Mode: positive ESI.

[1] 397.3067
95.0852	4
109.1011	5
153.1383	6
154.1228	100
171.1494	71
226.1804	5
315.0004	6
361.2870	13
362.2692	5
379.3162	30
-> C22H41N2O4+; most likely C22H40N2O4 as [M+H]+. No structure assigned. (p = 0.82). Retention time: 508 s.
Structure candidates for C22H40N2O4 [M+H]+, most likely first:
NC(=O)CC1(CNC(=O)CCCCCCCCCCCC(=O)O)CCCCC1 (in silico), p=0.11
not listed, p=0.89
Peaks:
362.2692: C22H36NO3+ (loss of H2O + NH3)
226.1804: C13H24NO2+
171.1494: C9H19N2O+
154.1228: C9H16NO+
153.1383: C9H17N2+
109.1011: C8H13+
95.0852: C7H11+

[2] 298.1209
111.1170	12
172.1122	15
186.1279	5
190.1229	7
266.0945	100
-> [M+H]+ of C15H20ClNO3; probably Metolachlor-TP SYN547977, COCC(C)N(C(=O)CCl)c1c(C)cccc1C(C)=O or a near isomer. (p = 0.74). Retention time: 473 s.
Structure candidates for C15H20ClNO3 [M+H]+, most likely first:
Metolachlor-TP SYN547977, COCC(C)N(C(=O)CCl)c1c(C)cccc1C(C)=O, p=0.37
not listed, p=0.63
Peaks:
266.0945: C14H17ClNO2+ (loss of CH4O)
190.1229: C12H16NO+
186.1279: C13H16N+
172.1122: C12H14N+
111.1170: C8H15+

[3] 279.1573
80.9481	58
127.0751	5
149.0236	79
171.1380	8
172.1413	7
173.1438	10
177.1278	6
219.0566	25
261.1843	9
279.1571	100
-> The ion is C14H24NaO4+. Another ion of the same compound would help confirm this. Retention time: 510 s.

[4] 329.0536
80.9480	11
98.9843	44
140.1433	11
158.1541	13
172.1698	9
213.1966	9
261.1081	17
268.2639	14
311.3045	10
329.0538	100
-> Formula: undetermined. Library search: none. Retention time: 474 s.

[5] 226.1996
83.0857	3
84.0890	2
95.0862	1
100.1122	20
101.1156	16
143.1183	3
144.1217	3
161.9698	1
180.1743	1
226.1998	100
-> Dicyclohexylurea, O=C(NC1CCCCC1)NC1CCCCC1; C13H24N2O, [M+H]+. No standard was run. Likely class: Organic carbonic acids and derivatives. What was isolated is the M+1 isotope of that ion. (p = 0.91). Retention time: 505 s.

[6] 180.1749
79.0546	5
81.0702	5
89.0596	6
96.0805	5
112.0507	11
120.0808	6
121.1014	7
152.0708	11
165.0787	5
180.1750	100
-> C12H22N+; most likely C12H21N as [M+H]+. No structure assigned. Retention time: 484 s.

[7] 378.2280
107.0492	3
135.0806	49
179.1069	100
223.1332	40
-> Likely CC(C)(c1ccc(OCCO)cc1)c1ccc(OCCOCCO)cc1 (C21H28O5, [M+NH4]+). Likely class: Benzene and substituted derivatives. (p = 0.81). Retention time: 481 s.
Structure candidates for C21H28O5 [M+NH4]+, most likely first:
CC(C)(c1ccc(OCCO)cc1)c1ccc(OCCOCCO)cc1, p=0.81
not listed, p=0.19
Peaks:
223.1332: C13H19O3+ (piece *C(C)(C)c1ccc(OCCOCCO)cc1)
179.1069: C11H15O2+ (piece *C(C)(C)c1ccc(OCCO)cc1)
135.0806: C9H11O+

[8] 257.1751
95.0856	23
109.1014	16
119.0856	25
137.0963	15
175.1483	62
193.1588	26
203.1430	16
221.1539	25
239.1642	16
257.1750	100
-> Tentatively the lipid FA 14:2;O2 (C14H24O4, [M+H]+). (p = 0.66). Retention time: 509 s.
Peaks:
257.1750: C14H25O4+ precursor
239.1642: C14H23O3+ (loss of H2O)
221.1539: C14H21O2+ (loss of 2 H2O)
203.1430: C14H19O+ (loss of 3 H2O)
193.1588: C13H21O+ (loss of CH2O2 + H2O)
175.1483: C13H19+ (loss of CH6O4)
137.0963: C9H13O+
119.0856: C9H11+
109.1014: C8H13+
95.0856: C7H11+

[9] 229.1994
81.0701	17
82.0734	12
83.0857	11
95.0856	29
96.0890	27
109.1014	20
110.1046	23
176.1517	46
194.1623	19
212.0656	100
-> Mass differences fit H2O + NH3 to 194.1623. By mass alone: 83.0857 C6H11+. Formula: undetermined. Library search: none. Retention time: 489 s.

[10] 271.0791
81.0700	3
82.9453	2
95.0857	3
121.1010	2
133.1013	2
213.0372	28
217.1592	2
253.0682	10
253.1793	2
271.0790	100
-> Mass differences fit H2O to 253.0682. Candidate ion formulas, none certain: C16H15O2S+ (64% of fragment height); C10H16NaO7+ (60% of fragment height). Assuming C16H15O2S+: fragments: 253.0682 C16H13OS+, 213.0372 C13H9OS+, 81.0700 C6H9+. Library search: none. Retention time: 548 s.

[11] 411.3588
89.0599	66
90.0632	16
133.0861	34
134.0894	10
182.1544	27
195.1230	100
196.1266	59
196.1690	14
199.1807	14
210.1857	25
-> By mass alone: 133.0861 C6H13O3+, 89.0599 C4H9O2+. Formula: undetermined. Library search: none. Retention time: 563 s.

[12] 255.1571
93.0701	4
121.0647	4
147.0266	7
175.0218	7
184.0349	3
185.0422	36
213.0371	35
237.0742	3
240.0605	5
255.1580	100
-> The ion is C12H24NaO4+. Another ion of the same compound would help confirm this. Retention time: 506 s.

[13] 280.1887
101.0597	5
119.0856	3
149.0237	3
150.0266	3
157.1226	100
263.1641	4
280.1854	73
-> By mass alone: 157.1226 C9H17O2+. Candidate ion formulas, none certain: C14H27NNaO3+ (66% of fragment height). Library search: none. Retention time: 476 s.

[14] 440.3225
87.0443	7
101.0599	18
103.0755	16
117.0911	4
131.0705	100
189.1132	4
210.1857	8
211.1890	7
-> Candidate ion formulas, none certain: C21H46NO8+ (76% of fragment height). If right, neutral C21H42O8, [M+NH4]+. Assuming C21H46NO8+: fragment formulas: 210.1857 C13H24NO+, 131.0705 C6H11O3+, 103.0755 C5H11O2+, 101.0599 C5H9O2+, 87.0443 C4H7O2+. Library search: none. Retention time: 561 s.

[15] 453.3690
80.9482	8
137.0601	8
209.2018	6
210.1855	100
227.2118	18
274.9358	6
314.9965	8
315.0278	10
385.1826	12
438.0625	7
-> Best ion formula, uncertain: C26H49N2O4+. Another ion of the same compound would help confirm this. (p = 0.59). Retention time: 557 s.
Peaks:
227.2118: C13H27N2O+
210.1855: C13H24NO+
209.2018: C13H25N2+
137.0601: C8H9O2+

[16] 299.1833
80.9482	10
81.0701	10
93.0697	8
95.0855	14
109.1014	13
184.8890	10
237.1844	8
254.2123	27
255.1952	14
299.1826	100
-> C14H28NaO5+; most likely C14H28O5 as [M+Na]+. No structure assigned. Another ion of the same compound would help confirm this. (p = 0.92). Retention time: 513 s.
Peaks:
299.1826: C14H28NaO5+ precursor
109.1014: C8H13+
95.0855: C7H11+
93.0697: C7H9+
81.0701: C6H9+

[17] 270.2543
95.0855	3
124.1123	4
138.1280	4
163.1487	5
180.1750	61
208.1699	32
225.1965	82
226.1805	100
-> Mass differences fit C2H7N to 225.1965. Formula: undetermined. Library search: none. Retention time: 484 s.

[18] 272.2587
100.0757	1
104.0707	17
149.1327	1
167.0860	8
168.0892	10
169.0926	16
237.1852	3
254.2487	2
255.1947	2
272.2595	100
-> Best ion formula, uncertain: C16H34NO2+. Retention time: 524 s.

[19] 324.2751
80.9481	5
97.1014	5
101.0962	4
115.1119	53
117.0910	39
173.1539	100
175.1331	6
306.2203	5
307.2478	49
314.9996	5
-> Mass differences fit NH3 to 307.2478. By mass alone: 117.0910 C6H13O2+, 115.1119 C7H15O+, 97.1014 C7H13+. Formula: undetermined. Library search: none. Retention time: 540 s.

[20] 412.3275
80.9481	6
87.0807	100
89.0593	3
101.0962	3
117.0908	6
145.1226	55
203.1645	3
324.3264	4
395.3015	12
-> Tentatively CCOCC(C)OCC(C)OCC(C)OCC(C)OCC(C)OCC(C)O or a related isomer (C20H42O7, [M+NH4]+). Likely class: Organooxygen compounds. (p = 0.50). Retention time: 507 s.
Structure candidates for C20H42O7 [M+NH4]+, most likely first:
CCOCC(C)OCC(C)OCC(C)OCC(C)OCC(C)OCC(C)O, p=0.37
CCOC(C)COC(C)COC(C)COC(C)COC(C)COC(C)CO, p=0.06
not listed, p=0.57
Peaks:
395.3015: C20H43O7+ (loss of NH3)
145.1226: C8H17O2+
117.0908: C6H13O2+
87.0807: C5H11O+

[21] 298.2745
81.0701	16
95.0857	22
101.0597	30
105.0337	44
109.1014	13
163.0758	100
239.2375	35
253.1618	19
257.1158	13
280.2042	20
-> The ion is C18H36NO2+. Retention time: 563 s.

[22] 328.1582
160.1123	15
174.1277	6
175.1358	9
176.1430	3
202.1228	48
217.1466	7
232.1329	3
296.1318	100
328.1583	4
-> Mass differences fit CH4O to 296.1318. Candidate ion formulas, none certain: C16H26NO4S+ (87% of fragment height). If right, neutral C16H25NO4S, [M+H]+. Assuming C16H26NO4S+: main product ions: 296.1318 C15H22NO3S+, 202.1228 C13H16NO+, 174.1277 C12H16N+, 160.1123 C11H14N+. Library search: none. Retention time: 519 s.

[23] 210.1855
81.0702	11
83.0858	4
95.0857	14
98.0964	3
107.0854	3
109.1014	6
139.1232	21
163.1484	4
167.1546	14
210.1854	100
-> The ion is C13H24NO+. (p = 1.00). Retention time: 538 s.
Peaks:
210.1854: C13H24NO+ precursor
163.1484: C12H19+ (loss of CH5NO)
109.1014: C8H13+
107.0854: C8H11+
98.0964: C6H12N+
95.0857: C7H11+
83.0858: C6H11+
81.0702: C6H9+

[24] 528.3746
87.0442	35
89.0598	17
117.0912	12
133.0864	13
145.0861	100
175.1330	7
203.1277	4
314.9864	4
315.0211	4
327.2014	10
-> C25H54NO10+; most likely C25H50O10 as [M+NH4]+. No structure assigned. (p = 0.81). Retention time: 549 s.
Peaks:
327.2014: C14H31O8+
175.1330: C9H19O3+
145.0861: C7H13O3+
133.0864: C6H13O3+
117.0912: C6H13O2+
89.0598: C4H9O2+
87.0442: C4H7O2+

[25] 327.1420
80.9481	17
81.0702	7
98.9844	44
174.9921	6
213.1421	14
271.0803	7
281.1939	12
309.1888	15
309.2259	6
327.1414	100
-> Mass differences fit C4H8 to 271.0803. By mass alone: 81.0702 C6H9+. Formula: undetermined. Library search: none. Retention time: 509 s.

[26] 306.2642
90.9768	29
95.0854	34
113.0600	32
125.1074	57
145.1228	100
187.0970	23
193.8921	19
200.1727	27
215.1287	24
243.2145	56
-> Best ion formula, uncertain: C16H36NO4+. Retention time: 555 s.

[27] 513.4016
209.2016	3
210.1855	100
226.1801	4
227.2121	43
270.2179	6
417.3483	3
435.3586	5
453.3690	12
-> Best ion formula, uncertain: C27H53N4O5+. (p = 0.69). Retention time: 523 s.
Peaks:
453.3690: C26H49N2O4+ (loss of CH4N2O)
435.3586: C26H47N2O3+ (loss of CH6N2O2)
270.2179: C14H28N3O2+
227.2121: C13H27N2O+
226.1801: C13H24NO2+
210.1855: C13H24NO+

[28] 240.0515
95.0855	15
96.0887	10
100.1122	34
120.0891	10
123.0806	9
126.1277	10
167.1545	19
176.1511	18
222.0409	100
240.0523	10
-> Best ion formula, uncertain: C11H14NOS2+. The call may need more than this one scan. (p = 0.72). Retention time: 509 s.
Structure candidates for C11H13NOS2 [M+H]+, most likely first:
3-(1,3-benzothiazol-2-ylsulfanyl)butan-2-ol, CC(O)C(C)Sc1nc2ccccc2s1, p=0.12
1-(1,3-benzothiazol-2-ylsulfanyl)butan-2-ol, CCC(O)CSc1nc2ccccc2s1, p=0.08
1-(1,3-benzothiazol-2-ylsulfanyl)-2-methylpropan-2-ol, CC(C)(O)CSc1nc2ccccc2s1, p=0.04
not listed, p=0.76
Peaks:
240.0523: C11H14NOS2+ precursor
222.0409: C11H12NS2+ (loss of H2O)
123.0806: C8H11O+
95.0855: C7H11+

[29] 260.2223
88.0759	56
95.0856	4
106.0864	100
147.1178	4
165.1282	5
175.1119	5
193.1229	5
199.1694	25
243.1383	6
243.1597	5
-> Likely N,N-bis(2-hydroxyethyl)decanamide, CCCCCCCCCC(=O)N(CCO)CCO (C14H29NO3, [M+H]+). Likely class: Fatty Acyls. (p = 0.76). Retention time: 489 s.
Structure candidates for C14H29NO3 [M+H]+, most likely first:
N,N-bis(2-hydroxyethyl)decanamide, CCCCCCCCCC(=O)N(CCO)CCO, p=0.76
not listed, p=0.24
Peaks:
199.1694: C12H23O2+ (loss of C2H7NO)
165.1282: C11H17O+ (loss of C3H13NO2)
147.1178: C11H15+
106.0864: C4H12NO2+ (piece *N(CCO)CCO)
95.0856: C7H11+
88.0759: C4H10NO+

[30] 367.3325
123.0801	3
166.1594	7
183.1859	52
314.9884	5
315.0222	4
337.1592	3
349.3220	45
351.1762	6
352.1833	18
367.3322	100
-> Likely 1,13-diazacyclotetracosane-2,14-dione, O=C1CCCCCCCCCCNC(=O)CCCCCCCCCCN1 (C22H42N2O2, [M+H]+). (p = 0.74). Retention time: 560 s.
Structure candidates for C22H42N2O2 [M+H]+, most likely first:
1,13-diazacyclotetracosane-2,14-dione, O=C1CCCCCCCCCCNC(=O)CCCCCCCCCCN1, p=0.74
not listed, p=0.26
Peaks:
367.3322: C22H43N2O2+ precursor
349.3220: C22H41N2O+ (loss of H2O)
183.1859: C11H23N2+
166.1594: C11H20N+
123.0801: C8H11O+

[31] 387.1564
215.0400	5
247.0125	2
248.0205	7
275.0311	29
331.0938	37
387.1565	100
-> Best ion formula, uncertain: C21H27N2OS2+. (p = 0.54). Retention time: 494 s.
Peaks:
387.1565: C21H27N2OS2+ precursor
331.0938: C17H19N2OS2+ (loss of C4H8)
275.0311: C13H11N2OS2+
248.0205: C12H10NOS2+
215.0400: C12H9NOS+•

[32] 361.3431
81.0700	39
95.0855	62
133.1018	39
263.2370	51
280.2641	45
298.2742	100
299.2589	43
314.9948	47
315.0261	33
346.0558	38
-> By mass alone: 133.1018 C10H13+, 95.0855 C7H11+, 81.0700 C6H9+. Candidate ion formulas, none certain: C20H45N2O3+ (62% of fragment height). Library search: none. Retention time: 562 s.

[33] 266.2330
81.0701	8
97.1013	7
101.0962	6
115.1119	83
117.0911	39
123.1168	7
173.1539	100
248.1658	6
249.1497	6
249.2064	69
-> Tentatively Tri(propylene glycol) butyl ether, CCCCOCC(C)OCC(C)OCC(C)O (C13H28O4, [M+NH4]+). Likely class: Organooxygen compounds. (p = 0.69). Retention time: 477 s.
Structure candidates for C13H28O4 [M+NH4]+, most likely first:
Tri(propylene glycol) butyl ether, CCCCOCC(C)OCC(C)OCC(C)O, p=0.69
3-[3-(3-butoxypropoxy)propoxy]propan-1-ol, CCCCOCCCOCCCOCCCO, p=0.08
not listed, p=0.23
Peaks:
249.2064: C13H29O4+ (loss of NH3)
173.1539: C10H21O2+ (loss of C3H11NO2)
123.1168: C9H15+
117.0911: C6H13O2+
115.1119: C7H15O+
101.0962: C6H13O+
97.1013: C7H13+
81.0701: C6H9+

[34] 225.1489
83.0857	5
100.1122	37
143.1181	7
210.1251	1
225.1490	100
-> Best ion formula, uncertain: C13H21O3+. Another ion of the same compound would help confirm this. Retention time: 503 s.

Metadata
Source given for the study: Ocean Environmental Samples
MS platform: Q Exactive
Method: Q Exactive
Study: 220420 EcoHABMBARI0421 EnvMetabOrbi
MassIVE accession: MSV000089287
